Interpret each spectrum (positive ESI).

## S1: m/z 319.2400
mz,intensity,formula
69.0699,71,C5H9+
81.0700,109,C6H9+
93.0701,66,C7H9+
95.0854,143,C7H11+
107.0856,124,C8H11+
109.1008,61,C8H13+
119.0860,74,C9H11+
133.1011,86,C10H13+
143.0854,77,C11H11+
145.1003,82,C11H13+
147.1169,74,C11H15+
159.1164,70,C12H15+
171.1174,72,C13H15+
209.1326,240,C16H17+
213.1637,71,C16H21+
223.1478,131,C17H19+ (C7H12 lost)
301.2154,247,
319.2409,999,C24H31+ (precursor)
ID: Best ion formula, uncertain: C24H31+. A better scan would help confirm this. Retention 315 s.

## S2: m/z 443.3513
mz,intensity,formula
81.0700,240,C6H9+
95.0854,291,C7H11+
105.0698,170,C8H9+
107.0855,274,C8H11+
109.1012,213,C8H13+
119.0854,215,C9H11+
121.1013,203,C9H13+
123.1169,84,C9H15+
133.1014,89,C10H13+
144.1017,999,
147.1166,161,C11H15+
149.0957,373,C10H13O+
149.1322,85,C11H17+
159.1168,97,C12H15+
161.1322,204,C12H17+
189.1272,93,C13H17O+
203.1427,85,C14H19O+
217.1582,83,C15H21O+
ID: Ion formula C29H47O3+; adduct and structure open. Retention 317 s.

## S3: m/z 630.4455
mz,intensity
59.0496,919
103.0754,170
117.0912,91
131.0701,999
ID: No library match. Formula candidates: C32H66NNaO7P+, score 0.70. If right, neutral C32H66NO7P, [M+Na]+. Assuming C32H66NNaO7P+: assigned ions: 131.0701 C6H11O3+, 117.0912 C6H13O2+, 103.0754 C5H11O2+, 59.0496 C3H7O+. Retention 317 s.

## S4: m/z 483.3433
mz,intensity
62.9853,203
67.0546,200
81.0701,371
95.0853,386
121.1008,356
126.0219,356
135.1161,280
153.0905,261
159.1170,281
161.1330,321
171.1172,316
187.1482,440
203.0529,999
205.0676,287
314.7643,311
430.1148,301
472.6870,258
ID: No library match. No confident formula. Low-mass fragments fit 171.1172 C13H15+, 161.1330 C12H17+, 159.1170 C12H15+, 135.1161 C10H15+, 121.1008 C9H13+, 95.0853 C7H11+, 81.0701 C6H9+, 67.0546 C5H7+. Retention 318 s.

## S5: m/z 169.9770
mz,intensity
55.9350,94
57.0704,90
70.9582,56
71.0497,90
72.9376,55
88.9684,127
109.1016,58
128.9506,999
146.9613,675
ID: Likely inorganic or metal-containing ion. Retention 318 s.

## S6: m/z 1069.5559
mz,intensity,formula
71.0494,227,C4H7O+
85.0284,724,C4H5O2+
95.0855,295,C7H11+
109.1011,225,C8H13+
127.0388,501,C6H7O3+
129.0543,197,C6H9O3+
141.0182,313,C6H5O4+
145.0495,779,C6H9O4+
147.1165,177,C11H15+
149.1324,195,C11H17+
161.1324,170,C12H17+
177.1638,188,C13H21+
189.1640,184,C14H21+
201.1638,260,C15H21+
203.1788,261,C15H23+
217.1950,229,C16H25+
405.3506,286,C30H45+
423.3617,999,C30H47O+
ID: [M+H]+ of C54H84O21; probably Soyasaponin bg, CC1=C(O)C(=O)CC(OC2CC(C)(C)CC3C4=CCC5C6(C)CCC(OC7OC(C(=O)O)C(O)C(O)C7OC7OC(CO)C(O)C(O)C7OC7OC(C)C(O)C(O)C7O)C(C)(CO)C6CCC5(C)C4(C)CCC23C)O1 or a near isomer. Retention 320 s.
Candidates, with the chance of each: Soyasaponin bg, CC1=C(O)C(=O)CC(OC2CC(C)(C)CC3C4=CCC5C6(C)CCC(OC7OC(C(=O)O)C(O)C(O)C7OC7OC(CO)C(O)C(O)C7OC7OC(C)C(O)C(O)C7O)C(C)(CO)C6CCC5(C)C4(C)CCC23C)O1 as [M+H]+ (0.21) | Primulic acid, CC1OC(OC2C(OC3CCC4(C)C(CCC5(C)C4CC=C4C6CC(C)(C)CCC6(CO)C(O)CC45C)C3(C)C)OC(C(=O)O)C(OC3OC(COC4OC(CO)C(O)C(O)C4O)C(O)C(O)C3O)C2O)C(O)C(O)C1O as [M+H-2H2O]+ (0.03) | something else (0.76)

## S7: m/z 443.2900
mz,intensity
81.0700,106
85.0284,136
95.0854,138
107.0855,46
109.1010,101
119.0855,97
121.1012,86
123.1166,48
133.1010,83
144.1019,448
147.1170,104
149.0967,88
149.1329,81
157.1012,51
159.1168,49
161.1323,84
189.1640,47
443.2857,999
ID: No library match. Formula candidates: C26H39N2O4+, score 0.68. If right, neutral C26H38N2O4, [M+H]+. Assuming C26H39N2O4+: fragment formulas: 189.1640 C14H21+, 161.1323 C12H17+, 159.1168 C12H15+, 157.1012 C12H13+, 149.1329 C11H17+, 149.0967 C10H13O+, 147.1170 C11H15+, 144.1019 C7H14NO2+, 133.1010 C10H13+, 123.1166 C9H15+, 121.1012 C9H13+, 119.0855 C9H11+, 109.1010 C8H13+, 107.0855 C8H11+, 95.0854 C7H11+, 85.0284 C4H5O2+, 81.0700 C6H9+. Retention 322 s.

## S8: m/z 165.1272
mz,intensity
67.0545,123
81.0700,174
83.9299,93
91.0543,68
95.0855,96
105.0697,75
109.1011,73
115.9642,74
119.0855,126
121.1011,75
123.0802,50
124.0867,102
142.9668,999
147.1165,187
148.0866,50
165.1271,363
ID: Ion formula C11H17O+; adduct and structure open. Some main peaks are unassigned, so the spectrum may be mixed. Retention 322 s.

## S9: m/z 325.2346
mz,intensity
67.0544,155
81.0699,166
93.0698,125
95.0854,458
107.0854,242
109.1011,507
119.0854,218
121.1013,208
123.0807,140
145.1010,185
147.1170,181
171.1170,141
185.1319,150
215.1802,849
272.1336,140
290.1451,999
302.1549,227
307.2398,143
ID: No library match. No confident formula. Low-mass fragments fit 123.0807 C8H11O+, 121.1013 C9H13+, 119.0854 C9H11+, 109.1011 C8H13+, 107.0854 C8H11+, 95.0854 C7H11+, 93.0698 C7H9+, 81.0699 C6H9+, 67.0544 C5H7+. Retention 323 s.

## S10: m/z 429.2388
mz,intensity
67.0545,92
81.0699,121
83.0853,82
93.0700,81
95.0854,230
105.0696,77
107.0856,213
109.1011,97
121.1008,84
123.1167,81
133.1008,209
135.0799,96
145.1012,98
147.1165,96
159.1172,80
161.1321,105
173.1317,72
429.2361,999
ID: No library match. Formula candidates: C22H38O6P+, score 0.41; C24H33N2O5+, score 0.21. Low-mass fragments fit 173.1317 C13H17+, 161.1321 C12H17+, 159.1172 C12H15+, 147.1165 C11H15+, 145.1012 C11H13+, 133.1008 C10H13+, 123.1167 C9H15+, 121.1008 C9H13+, 109.1011 C8H13+, 107.0856 C8H11+, 105.0696 C8H9+, 95.0854 C7H11+, 93.0700 C7H9+, 83.0853 C6H11+, 81.0699 C6H9+, 67.0545 C5H7+. Retention 327 s.

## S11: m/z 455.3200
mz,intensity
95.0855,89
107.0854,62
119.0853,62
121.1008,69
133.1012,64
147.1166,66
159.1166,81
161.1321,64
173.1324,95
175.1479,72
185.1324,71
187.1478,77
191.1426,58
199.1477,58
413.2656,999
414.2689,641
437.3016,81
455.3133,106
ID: Best ion formula, uncertain: C22H47O9+. This spectrum alone may not be enough to confirm it. Some main peaks are unassigned, so the spectrum may be mixed. Retention 327 s.

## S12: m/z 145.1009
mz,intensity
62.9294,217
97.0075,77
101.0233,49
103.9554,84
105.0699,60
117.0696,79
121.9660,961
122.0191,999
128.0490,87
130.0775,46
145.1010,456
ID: Best ion formula, uncertain: C11H13+. Possibly formed in the source. Some main peaks are unassigned, so the spectrum may be mixed. Retention 328 s.

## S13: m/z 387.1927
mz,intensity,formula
57.0703,97,C4H9+
71.0493,122,C4H7O+
83.0492,198,C5H7O+
101.0597,75,C5H9O2+
115.0864,72,C5H11N2O+
175.0153,765,
227.0464,50,
231.0777,92,
275.0673,173,
331.1299,999,C17H19N2O5+ (C4H8 lost)
332.1330,80,
387.1924,102,C21H27N2O5+ (precursor)
ID: Best ion formula, uncertain: C21H27N2O5+. Retention 328 s.

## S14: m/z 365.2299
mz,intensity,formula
69.0701,56,C5H9+
81.0699,172,C6H9+
83.0855,57,C6H11+
95.0856,82,C7H11+
97.1010,50,C7H13+
98.0065,48,
109.1011,39,C8H13+
121.1013,60,C9H13+
133.1009,83,C10H13+
135.1167,56,C10H15+
147.1160,50,C11H15+
149.1326,52,C11H17+
161.1318,96,C12H17+
201.1641,52,
347.2182,181,C19H32NaO4+ (H2O lost)
365.2289,999,C19H34NaO5+ (precursor)
ID: Best ion formula, uncertain: C19H34NaO5+. A better scan would help confirm this. Retention 329 s.

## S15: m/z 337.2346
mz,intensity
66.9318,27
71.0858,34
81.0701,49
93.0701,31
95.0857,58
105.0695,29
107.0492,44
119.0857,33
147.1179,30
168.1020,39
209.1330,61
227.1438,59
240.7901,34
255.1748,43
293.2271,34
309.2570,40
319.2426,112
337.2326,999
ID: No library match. No confident formula. Low-mass fragments fit 119.0857 C9H11+, 107.0492 C7H7O+, 105.0695 C8H9+, 95.0857 C7H11+, 93.0701 C7H9+, 81.0701 C6H9+, 71.0858 C5H11+. Retention 329 s.

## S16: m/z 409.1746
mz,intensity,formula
81.0699,135,C6H9+
93.0698,46,C7H9+
95.0855,159,C7H11+
107.0855,123,C8H11+
109.1010,115,C8H13+
119.0855,98,C9H11+
121.1013,106,C9H13+
133.1013,92,C10H13+
145.1012,96,C11H13+
147.1166,107,C11H15+
149.0961,125,C10H13O+
159.1173,107,C12H15+
161.1323,46,C12H17+
173.1321,95,C13H17+
175.1480,48,C13H19+
187.1477,46,C14H19+
189.1270,46,C13H17O+
409.1751,999,C21H26N2NaO5+ (precursor)
ID: Best ion formula, uncertain: C21H26N2NaO5+. This ion alone may not settle the call. Retention 329 s.

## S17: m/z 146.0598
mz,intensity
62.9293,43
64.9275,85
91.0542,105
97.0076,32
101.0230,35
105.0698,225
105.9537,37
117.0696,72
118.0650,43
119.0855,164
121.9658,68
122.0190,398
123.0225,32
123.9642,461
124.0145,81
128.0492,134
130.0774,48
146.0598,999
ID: Ion formula C9H8NO+; adduct and structure open. Retention 329 s.

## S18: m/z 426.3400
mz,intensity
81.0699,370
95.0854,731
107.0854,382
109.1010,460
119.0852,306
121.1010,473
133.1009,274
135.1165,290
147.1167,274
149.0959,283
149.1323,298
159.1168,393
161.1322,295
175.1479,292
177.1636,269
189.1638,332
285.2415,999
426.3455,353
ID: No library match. No confident formula. Low-mass fragments fit 161.1322 C12H17+, 159.1168 C12H15+, 149.1323 C11H17+, 149.0959 C10H13O+, 147.1167 C11H15+, 135.1165 C10H15+, 133.1009 C10H13+, 121.1010 C9H13+, 119.0852 C9H11+, 109.1010 C8H13+, 107.0854 C8H11+, 95.0854 C7H11+, 81.0699 C6H9+. Retention 330 s.

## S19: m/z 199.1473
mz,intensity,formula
74.0966,342,
83.0856,28,C6H11+
86.0601,18,
91.0541,74,C7H7+
92.0574,21,
100.0756,95,
105.0695,25,C8H9+ (C7H10 lost)
116.9622,18,
119.0851,18,C9H11+ (C6H8 lost)
129.0702,18,C10H9+ (C5H10 lost)
131.0854,18,C10H11+ (C5H8 lost)
135.9700,22,
142.0777,24,
143.0853,173,C11H11+ (C4H8 lost)
157.1011,262,C12H13+ (C3H6 lost)
171.1160,109,C13H15+ (C2H4 lost)
184.1236,21,
199.1478,999,C15H19+ (precursor)
ID: Best ion formula, uncertain: C15H19+. Retention 331 s.

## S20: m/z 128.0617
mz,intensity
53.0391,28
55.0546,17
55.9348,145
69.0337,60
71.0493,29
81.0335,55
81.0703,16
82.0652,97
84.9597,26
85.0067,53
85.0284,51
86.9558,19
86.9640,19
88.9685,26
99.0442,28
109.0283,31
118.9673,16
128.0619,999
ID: Likely inorganic or metal-containing ion. A better scan would help confirm this. Retention 331 s.

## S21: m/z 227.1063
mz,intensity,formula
91.0541,242,C7H7+
97.0283,44,C5H5O2+
103.0541,59,C8H7+
105.0694,47,C8H9+
117.0697,400,C9H9+
121.0646,190,C8H9O+
123.0439,73,C7H7O2+
129.0697,67,C10H9+ (C5H6O2 lost)
131.0851,79,C10H11+ (C5H4O2 lost)
135.0439,83,C8H7O2+ (C7H8 lost)
143.0853,110,C11H11+ (C4H4O2 lost)
149.0596,314,C9H9O2+ (C6H6 lost)
167.0853,103,C13H11+ (C2H4O2 lost)
194.0722,52,C14H10O+•
195.0803,53,C14H11O+ (CH4O lost)
209.0963,35,C15H13O+ (H2O lost)
212.0825,81,C14H12O2+•
227.1064,999,C15H15O2+ (precursor)
ID: [M+H]+ of C15H14O2; best candidate, uncertain: Pinosylvin methyl ether, COc1cc(O)cc(C=Cc2ccccc2)c1. Class: Stilbenes. Retention 332 s.
Candidates for C15H14O2 [M+H]+, with the chance of each: Pinosylvin methyl ether, COc1cc(O)cc(C=Cc2ccccc2)c1 (0.65) | C=C1C(OC)=CC(=O)C1C=Cc1ccccc1 (0.04) | 5-methoxy-2-[(E)-2-phenylethenyl]phenol, COc1ccc(C=Cc2ccccc2)c(O)c1 (0.03) | something else (0.28)

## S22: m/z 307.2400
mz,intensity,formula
67.0546,158,C5H7+
69.0701,81,C5H9+
81.0700,275,C6H9+
93.0698,148,C7H9+
95.0488,108,
95.0855,265,C7H11+
105.0697,73,C8H9+
107.0855,101,C8H11+
109.1014,150,C8H13+
121.1009,115,C9H13+
133.1015,93,C10H13+
151.1122,302,
159.1169,102,C12H15+
161.1330,86,C12H17+
197.1313,94,
275.2001,121,
289.1807,152,
307.2407,999,C23H31+ (precursor)
ID: Best ion formula, uncertain: C23H31+. A better scan would help confirm this. Retention 333 s.

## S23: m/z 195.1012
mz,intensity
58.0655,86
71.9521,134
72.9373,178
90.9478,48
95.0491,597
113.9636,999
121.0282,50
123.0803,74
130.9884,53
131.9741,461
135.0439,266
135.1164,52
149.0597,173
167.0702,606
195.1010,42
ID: Ion C11H15O3+, likely [M+H]+ of C11H14O3; structure open. Retention 333 s.

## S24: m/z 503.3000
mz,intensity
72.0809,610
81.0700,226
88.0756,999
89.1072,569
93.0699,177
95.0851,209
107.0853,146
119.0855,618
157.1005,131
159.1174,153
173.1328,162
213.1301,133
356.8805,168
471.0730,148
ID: Best ion formula, uncertain: C29H43O7+. A better scan would help confirm this. Retention 334 s.

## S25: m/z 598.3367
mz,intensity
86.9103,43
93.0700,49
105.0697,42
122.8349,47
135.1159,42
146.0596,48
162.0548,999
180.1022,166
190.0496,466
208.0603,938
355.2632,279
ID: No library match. Formula candidates: C34H48NO8+, score 0.75. Assuming C34H48NO8+: peaks explained: 355.2632 C24H35O2+, 208.0603 C10H10NO4+, 190.0496 C10H8NO3+, 180.1022 C10H14NO2+, 162.0548 C9H8NO2+, 146.0596 C9H8NO+, 135.1159 C10H15+, 105.0697 C8H9+, 93.0700 C7H9+. Retention 335 s.

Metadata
Organism or sample type: Mus musculus
Acquired on: Q Exactive
This injection: treatment: MV; material: stool; strain: C57BL/6N; time: surgery; extract: methanol-water (1:1); latitude and longitude as deposited: 42.06 N, 87.67 W; method: C18 reverse phase, positive mode, Q Exactive; sleep: ad libitum
Project: ONR Primary - Stool
